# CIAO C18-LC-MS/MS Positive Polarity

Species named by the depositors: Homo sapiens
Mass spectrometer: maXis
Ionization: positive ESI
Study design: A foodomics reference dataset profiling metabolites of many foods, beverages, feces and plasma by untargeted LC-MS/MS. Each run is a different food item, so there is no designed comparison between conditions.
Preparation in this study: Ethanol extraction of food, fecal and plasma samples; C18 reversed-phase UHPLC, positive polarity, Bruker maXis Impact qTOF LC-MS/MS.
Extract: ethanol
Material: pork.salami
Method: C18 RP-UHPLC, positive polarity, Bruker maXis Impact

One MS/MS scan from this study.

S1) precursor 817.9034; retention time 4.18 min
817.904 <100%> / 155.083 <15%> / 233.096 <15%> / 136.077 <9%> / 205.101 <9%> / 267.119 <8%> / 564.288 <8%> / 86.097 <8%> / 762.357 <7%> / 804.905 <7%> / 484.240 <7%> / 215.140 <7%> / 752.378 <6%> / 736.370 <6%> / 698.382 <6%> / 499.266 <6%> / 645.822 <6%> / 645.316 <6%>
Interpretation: Small ions: 86.097 C5H12N+. Commonly read as 86.097 (leucine or isoleucine immonium), though other structures fit. Formula: undetermined. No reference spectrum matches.
